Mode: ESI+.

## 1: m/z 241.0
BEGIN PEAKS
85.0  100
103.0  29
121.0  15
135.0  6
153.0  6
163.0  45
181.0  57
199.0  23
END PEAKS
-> Reads as inorganic or metal-containing ion. RT = 2.0 min

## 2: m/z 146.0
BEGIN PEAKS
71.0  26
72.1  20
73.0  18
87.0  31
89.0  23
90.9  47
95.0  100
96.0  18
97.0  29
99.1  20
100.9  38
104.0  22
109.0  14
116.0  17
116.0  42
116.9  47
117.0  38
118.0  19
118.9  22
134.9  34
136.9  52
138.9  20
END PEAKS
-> Reads as inorganic or metal-containing ion. This scan alone may not settle the call. RT = 2.3 min

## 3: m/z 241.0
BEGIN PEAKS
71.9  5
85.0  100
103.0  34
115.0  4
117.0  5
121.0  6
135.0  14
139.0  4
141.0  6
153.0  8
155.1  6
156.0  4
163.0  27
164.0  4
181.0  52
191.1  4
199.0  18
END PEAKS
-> Reads as inorganic or metal-containing ion. RT = 2.0 min

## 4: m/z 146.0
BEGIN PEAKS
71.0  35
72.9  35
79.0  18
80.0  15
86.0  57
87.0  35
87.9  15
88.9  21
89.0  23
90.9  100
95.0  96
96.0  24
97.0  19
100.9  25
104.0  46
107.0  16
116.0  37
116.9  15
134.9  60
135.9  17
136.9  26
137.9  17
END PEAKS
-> Reads as inorganic or metal-containing ion. This scan alone may not settle the call. RT = 2.3 min

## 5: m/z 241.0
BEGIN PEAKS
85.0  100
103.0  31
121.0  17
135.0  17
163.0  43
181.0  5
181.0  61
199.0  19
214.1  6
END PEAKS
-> Reads as inorganic or metal-containing ion. RT = 2.2 min

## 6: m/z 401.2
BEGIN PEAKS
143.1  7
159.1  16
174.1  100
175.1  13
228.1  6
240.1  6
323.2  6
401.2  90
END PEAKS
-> Tentatively Reserpic acid, COc1ccc2c3c([nH]c2c1)C1CC2C(CC(O)C(OC)C2C(=O)O)CN1CC3 (C22H28N2O5, [M+H]+). RT = 2.3 min.
Ranked candidates for C22H28N2O5 [M+H]+: 0.69 Reserpic acid, COc1ccc2c3c([nH]c2c1)C1CC2C(CC(O)C(OC)C2C(=O)O)CN1CC3; 0.03 COC(=O)C1C(O)OC(C)C2CN3CCc4c([nH]c5cc(OC)ccc45)C3CC21; 0.28 none of these

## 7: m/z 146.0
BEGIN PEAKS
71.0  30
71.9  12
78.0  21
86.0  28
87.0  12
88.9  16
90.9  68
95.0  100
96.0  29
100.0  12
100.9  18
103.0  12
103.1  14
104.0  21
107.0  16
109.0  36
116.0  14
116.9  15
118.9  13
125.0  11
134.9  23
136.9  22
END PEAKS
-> Reads as inorganic or metal-containing ion. This scan alone may not settle the call. RT = 2.1 min

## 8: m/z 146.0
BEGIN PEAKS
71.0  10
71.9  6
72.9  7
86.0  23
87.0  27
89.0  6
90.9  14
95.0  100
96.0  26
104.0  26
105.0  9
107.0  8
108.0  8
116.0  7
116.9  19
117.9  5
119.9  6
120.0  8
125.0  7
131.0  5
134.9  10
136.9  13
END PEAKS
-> Reads as inorganic or metal-containing ion. This scan alone may not settle the call. RT = 2.3 min

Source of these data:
Mass spectrometer: Maxis II HD Bruker q-TOF
Preparation in this study: Pooled natural product standards from 96-well plates; single LC method for both polarities; Maxis II HD Bruker q-TOF, positive ESI, data-dependent MS/MS.
This injection: run type: standard
Project: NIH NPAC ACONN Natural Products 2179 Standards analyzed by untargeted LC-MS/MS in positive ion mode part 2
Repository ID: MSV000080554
